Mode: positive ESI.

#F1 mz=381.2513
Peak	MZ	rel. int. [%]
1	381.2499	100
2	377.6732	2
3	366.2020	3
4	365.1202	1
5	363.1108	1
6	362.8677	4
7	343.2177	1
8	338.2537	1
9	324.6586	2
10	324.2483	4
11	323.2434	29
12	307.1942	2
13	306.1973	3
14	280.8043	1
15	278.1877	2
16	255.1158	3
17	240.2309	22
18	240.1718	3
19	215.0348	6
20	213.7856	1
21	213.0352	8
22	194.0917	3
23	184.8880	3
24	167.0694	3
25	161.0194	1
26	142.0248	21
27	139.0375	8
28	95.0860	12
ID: Ion formula probably C19H38KN2O3+. This ion alone may not settle the call. Retention time: 1048 s.

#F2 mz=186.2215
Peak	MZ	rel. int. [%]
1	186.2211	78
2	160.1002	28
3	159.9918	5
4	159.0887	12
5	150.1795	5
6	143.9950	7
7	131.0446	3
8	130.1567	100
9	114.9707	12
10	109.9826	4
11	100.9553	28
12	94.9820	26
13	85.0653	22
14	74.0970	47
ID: The ion is C12H28N+. Some main peaks are unassigned, so the spectrum may be mixed. Retention time: 1048 s.

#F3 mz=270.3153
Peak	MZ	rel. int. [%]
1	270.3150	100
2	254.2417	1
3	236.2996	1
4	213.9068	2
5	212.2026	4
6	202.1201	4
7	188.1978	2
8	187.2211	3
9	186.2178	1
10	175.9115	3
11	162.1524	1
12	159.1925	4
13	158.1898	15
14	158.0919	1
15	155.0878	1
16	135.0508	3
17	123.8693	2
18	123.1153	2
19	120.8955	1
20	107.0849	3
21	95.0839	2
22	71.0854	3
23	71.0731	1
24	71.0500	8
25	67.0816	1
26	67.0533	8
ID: The ion is C18H40N+. Retention time: 1048 s.

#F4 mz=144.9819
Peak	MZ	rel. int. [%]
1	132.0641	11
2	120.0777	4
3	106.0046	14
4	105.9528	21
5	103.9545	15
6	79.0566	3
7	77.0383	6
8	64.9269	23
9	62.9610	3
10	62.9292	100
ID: Reads as inorganic or metal-containing ion. Confidence 0.80. Retention time: 1049 s.

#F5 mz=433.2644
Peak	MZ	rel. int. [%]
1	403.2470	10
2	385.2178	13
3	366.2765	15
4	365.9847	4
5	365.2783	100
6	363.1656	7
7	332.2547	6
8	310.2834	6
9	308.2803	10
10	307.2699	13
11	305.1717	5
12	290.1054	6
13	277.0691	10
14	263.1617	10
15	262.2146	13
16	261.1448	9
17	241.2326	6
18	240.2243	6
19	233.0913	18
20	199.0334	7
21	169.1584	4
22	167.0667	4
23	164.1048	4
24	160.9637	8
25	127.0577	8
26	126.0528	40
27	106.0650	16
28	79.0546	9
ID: Formula: undetermined. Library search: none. Retention time: 1051 s.

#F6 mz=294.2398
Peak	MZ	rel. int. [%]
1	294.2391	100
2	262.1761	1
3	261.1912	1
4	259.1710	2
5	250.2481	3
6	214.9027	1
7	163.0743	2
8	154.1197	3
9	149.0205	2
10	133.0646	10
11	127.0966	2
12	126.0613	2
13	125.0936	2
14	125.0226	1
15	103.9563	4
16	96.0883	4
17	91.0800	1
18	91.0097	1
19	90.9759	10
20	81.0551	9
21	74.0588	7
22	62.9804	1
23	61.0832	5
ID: Ion formula probably C16H33NNaO2+. A better scan would help confirm this. Retention time: 1053 s.

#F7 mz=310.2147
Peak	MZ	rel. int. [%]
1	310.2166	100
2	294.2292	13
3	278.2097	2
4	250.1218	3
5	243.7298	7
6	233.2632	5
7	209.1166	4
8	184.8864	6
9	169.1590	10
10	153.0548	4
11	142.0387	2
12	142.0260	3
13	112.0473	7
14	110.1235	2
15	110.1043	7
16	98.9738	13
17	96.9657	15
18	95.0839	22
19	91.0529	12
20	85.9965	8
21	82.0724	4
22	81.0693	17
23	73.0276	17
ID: Formula: undetermined. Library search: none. Retention time: 1054 s.

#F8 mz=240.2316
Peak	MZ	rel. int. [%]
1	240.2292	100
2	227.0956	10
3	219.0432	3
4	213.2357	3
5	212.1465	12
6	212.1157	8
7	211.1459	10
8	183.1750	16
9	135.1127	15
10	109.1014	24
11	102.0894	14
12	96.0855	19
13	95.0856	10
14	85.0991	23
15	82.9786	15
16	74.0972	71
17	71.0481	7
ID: Formula: undetermined. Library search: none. Retention time: 1054 s.

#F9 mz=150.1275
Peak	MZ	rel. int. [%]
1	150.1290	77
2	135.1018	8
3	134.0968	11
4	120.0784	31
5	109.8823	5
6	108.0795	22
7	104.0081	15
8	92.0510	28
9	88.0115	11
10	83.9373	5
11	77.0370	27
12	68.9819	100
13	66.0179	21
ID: Ion formula probably C10H16N+. Some main peaks are unassigned, so the spectrum may be mixed. Retention time: 1057 s.

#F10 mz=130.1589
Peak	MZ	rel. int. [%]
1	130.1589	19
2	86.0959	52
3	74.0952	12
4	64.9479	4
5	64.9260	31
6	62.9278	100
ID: Ion formula probably C8H20N+. A better scan would help confirm this. Some main peaks are unassigned, so the spectrum may be mixed. Retention time: 1062 s.

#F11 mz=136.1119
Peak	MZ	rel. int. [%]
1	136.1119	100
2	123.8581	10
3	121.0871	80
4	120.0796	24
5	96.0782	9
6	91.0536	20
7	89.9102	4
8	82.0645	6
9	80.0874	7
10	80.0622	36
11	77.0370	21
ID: The ion is C9H14N+. Retention time: 1062 s.

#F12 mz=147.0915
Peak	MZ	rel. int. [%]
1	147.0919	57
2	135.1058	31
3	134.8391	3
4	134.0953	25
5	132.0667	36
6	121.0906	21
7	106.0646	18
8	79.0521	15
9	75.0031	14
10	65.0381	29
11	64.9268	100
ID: Ion formula probably C9H11N2+. A better scan would help confirm this. Some main peaks are unassigned, so the spectrum may be mixed. Retention time: 1067 s.

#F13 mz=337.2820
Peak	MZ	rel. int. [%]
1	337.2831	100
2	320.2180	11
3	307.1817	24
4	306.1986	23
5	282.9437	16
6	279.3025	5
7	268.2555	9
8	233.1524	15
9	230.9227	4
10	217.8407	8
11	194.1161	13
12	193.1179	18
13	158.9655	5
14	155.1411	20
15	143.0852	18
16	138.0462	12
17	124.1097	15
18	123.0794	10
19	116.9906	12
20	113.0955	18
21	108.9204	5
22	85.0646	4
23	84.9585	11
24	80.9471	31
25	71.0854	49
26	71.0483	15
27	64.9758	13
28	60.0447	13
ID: Formula: undetermined. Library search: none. Retention time: 1067 s.

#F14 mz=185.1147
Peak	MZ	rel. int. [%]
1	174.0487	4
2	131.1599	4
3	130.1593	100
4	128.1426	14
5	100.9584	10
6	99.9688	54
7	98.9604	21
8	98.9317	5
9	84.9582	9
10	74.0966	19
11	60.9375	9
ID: Formula: undetermined. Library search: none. Retention time: 1070 s.

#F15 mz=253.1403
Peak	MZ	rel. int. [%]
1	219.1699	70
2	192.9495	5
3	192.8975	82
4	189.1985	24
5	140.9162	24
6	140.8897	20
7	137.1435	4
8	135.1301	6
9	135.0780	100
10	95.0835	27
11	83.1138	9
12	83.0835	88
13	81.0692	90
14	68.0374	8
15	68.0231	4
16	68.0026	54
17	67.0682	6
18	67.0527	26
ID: Ion formula probably C12H22NaO4+. Retention time: 1070 s.

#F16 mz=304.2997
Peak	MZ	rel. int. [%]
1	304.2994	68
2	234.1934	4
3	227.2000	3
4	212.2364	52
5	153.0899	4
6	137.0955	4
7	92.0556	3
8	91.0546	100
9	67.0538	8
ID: Benzododecinium, CCCCCCCCCCCC[N+](C)(C)Cc1ccccc1 or a close isomer (C21H38N, [M]+). A better scan would help confirm this. Confidence 0.90. Retention time: 1072 s.
Annotated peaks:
  304.2994 precursor
  212.2364 C14H30N+ (C7H8 lost)
  91.0546 C7H7+
  67.0538 C5H7+
Ranked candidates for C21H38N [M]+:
  90% Benzododecinium, CCCCCCCCCCCC[N+](C)(C)Cc1ccccc1
  10% none of these

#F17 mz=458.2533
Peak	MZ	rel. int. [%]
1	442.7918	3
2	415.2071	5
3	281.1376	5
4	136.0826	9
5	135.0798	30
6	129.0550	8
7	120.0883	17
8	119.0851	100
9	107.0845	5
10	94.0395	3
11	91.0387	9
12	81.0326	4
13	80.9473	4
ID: Formula: undetermined. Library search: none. Retention time: 1073 s.

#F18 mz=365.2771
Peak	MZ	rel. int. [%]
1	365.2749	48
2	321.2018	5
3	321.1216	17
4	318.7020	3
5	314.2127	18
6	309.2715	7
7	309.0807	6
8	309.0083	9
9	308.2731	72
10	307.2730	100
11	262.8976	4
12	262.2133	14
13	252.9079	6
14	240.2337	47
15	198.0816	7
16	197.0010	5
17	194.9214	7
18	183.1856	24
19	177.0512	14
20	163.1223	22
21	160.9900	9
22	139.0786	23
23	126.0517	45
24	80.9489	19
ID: [M+Na]+ of C19H38N2O3; a weak lead is Lauramidopropyl betaine, CCCCCCCCCCCC(=O)NCCC[N+](C)(C)CC(=O)[O-] or something close to it. Confidence 0.61. Retention time: 1075 s.
Annotated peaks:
  365.2749 precursor
  262.2133 C15H29NNaO+ (C4H9NO2 lost)
  183.1856 C11H23N2+ (C8H15NaO3 lost)
  163.1223 C10H15N2+
  126.0517 C4H9NNaO2+
Ranked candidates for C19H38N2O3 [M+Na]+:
  61% Lauramidopropyl betaine, CCCCCCCCCCCC(=O)NCCC[N+](C)(C)CC(=O)[O-]
  39% none of these

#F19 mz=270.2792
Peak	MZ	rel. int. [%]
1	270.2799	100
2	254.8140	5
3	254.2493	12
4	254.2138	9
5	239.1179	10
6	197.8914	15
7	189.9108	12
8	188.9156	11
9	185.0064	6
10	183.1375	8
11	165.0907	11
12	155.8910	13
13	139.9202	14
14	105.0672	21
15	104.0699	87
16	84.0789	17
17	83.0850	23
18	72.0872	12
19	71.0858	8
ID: Ion formula probably C17H36NO+. A better scan would help confirm this. Some main peaks are unassigned, so the spectrum may be mixed. Retention time: 1076 s.

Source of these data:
Source: Homo sapiens
Acquired on: 6540 Q-TOF LC/MS
Preparation in this study: Intracellular metabolites extracted with cold acetonitrile/water and methanol:ACN:water; HSS T3 C18 reversed-phase UPLC, Agilent 6540 Q-TOF, positive mode, data-dependent MS/MS.
Time: 16 h
Material: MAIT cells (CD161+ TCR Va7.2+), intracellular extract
Treatment: unstimulated control
Data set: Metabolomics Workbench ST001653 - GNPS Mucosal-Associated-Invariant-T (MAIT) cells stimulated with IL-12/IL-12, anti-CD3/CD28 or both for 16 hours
Tags: GNPS, Metabolomics, Metabolomics Workbench
Repository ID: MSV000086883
